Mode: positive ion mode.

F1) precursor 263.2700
104.9924 : 0.06
132.1386 : 1.00 (C7H18NO+)
146.1540 : 0.02
245.2266 : 0.01
Interpretation: Tentative composition C14H35N2O2+. Retention time: 29.8 min.

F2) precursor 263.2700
104.9926 : 0.06
132.1387 : 1.00 (C7H18NO+)
146.1543 : 0.02
Interpretation: Tentative composition C14H35N2O2+. Retention time: 29.9 min.

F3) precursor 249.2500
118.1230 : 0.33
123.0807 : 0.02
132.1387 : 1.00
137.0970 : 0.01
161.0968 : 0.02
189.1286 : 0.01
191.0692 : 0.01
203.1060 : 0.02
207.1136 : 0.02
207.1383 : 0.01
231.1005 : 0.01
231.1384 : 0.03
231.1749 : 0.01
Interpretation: No confident formula. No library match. Retention time: 30.0 min.

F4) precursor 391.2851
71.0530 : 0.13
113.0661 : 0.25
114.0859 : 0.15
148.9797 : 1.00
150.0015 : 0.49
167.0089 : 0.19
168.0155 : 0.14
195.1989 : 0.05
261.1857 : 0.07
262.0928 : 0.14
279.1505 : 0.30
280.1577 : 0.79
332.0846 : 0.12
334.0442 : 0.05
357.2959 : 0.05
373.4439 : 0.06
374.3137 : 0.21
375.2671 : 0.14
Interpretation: Tentative composition C24H39O4+. This scan alone may not settle the call. Much of the strong signal is not assigned to this ion. Retention time: 30.0 min.

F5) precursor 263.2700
104.9924 : 0.07
132.1386 : 1.00 (C7H18NO+)
146.1543 : 0.03
Interpretation: Tentative composition C14H35N2O2+. Retention time: 30.2 min.

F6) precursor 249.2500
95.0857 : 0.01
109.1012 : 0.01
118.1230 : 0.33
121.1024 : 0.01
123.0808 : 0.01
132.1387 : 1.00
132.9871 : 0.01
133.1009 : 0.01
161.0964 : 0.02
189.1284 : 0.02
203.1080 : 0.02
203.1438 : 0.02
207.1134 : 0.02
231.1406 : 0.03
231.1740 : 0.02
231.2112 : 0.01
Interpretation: No confident formula. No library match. Retention time: 30.3 min.

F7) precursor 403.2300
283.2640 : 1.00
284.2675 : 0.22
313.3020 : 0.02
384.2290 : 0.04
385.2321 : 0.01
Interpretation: Ranked ion formulas (unconfirmed): C24H35O3S+ (52% of fragment height). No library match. Retention time: 29.8 min.

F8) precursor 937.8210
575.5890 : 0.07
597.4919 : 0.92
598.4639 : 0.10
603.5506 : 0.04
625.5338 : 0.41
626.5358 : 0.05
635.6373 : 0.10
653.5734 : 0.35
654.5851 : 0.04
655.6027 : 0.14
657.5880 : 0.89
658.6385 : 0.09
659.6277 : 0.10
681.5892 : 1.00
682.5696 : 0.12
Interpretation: Ion formula C59H110NaO6+; adduct and structure open. This scan alone may not settle the call. Retention time: 29.6 min.

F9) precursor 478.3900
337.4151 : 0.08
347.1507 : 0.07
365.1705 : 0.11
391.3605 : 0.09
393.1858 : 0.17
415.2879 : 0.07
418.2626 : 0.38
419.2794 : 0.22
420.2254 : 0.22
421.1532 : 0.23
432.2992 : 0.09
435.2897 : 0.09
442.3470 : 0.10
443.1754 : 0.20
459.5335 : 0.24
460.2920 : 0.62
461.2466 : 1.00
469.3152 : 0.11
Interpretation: Tentative composition C29H52NO4+. This scan alone may not settle the call. Much of the strong signal is not assigned to this ion. Retention time: 29.8 min.

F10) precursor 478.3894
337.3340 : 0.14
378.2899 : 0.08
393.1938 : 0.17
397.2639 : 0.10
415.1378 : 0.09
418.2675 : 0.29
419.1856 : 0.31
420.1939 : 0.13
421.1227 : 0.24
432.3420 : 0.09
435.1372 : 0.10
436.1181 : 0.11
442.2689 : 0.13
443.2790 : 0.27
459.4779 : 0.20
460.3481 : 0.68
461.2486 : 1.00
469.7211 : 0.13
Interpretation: Tentative composition C29H52NO4+. This scan alone may not settle the call. Much of the strong signal is not assigned to this ion. Retention time: 30.0 min.

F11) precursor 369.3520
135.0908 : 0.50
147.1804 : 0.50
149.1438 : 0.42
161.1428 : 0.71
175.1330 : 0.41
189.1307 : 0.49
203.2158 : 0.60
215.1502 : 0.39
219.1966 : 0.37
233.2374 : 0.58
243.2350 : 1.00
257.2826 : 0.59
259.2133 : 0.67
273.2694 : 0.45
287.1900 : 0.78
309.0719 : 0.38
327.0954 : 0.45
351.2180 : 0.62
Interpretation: Ion formula C27H45+; adduct and structure open. This scan alone may not settle the call. Retention time: 30.1 min.

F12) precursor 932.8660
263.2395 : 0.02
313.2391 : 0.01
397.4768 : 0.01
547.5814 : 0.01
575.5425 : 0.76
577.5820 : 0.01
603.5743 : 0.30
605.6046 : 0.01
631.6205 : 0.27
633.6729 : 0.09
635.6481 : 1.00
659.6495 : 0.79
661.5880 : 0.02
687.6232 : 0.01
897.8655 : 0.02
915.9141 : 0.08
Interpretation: Tentative composition C59H114NO6+. This scan alone may not settle the call. Retention time: 29.7 min.

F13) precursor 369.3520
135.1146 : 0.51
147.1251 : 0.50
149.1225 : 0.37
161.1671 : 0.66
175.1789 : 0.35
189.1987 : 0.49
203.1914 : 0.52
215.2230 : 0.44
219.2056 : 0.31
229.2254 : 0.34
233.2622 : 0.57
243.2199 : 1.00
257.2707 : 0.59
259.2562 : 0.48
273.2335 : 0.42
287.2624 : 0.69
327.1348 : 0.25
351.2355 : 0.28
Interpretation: Tentative composition C27H45+. This scan alone may not settle the call. Much of the strong signal is not assigned to this ion. Retention time: 29.7 min.

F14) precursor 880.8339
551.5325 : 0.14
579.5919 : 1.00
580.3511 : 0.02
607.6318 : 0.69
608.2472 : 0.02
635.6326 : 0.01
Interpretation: Ion formula C55H110NO6+; adduct and structure open. This scan alone may not settle the call. Retention time: 29.6 min.

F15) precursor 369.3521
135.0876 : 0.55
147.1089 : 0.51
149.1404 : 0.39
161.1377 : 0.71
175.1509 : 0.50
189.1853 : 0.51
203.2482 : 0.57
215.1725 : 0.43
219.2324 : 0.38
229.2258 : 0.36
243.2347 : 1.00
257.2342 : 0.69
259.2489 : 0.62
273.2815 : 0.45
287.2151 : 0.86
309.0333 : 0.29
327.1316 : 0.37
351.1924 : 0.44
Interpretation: Tentative composition C27H45+. This scan alone may not settle the call. Much of the strong signal is not assigned to this ion. Retention time: 29.9 min.

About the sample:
Sample origin: Homo sapiens
Acquired on: LTQ Velos ETD
Material: blood plasma
Method: LC-MS/MS lipidomics, positive mode
Study: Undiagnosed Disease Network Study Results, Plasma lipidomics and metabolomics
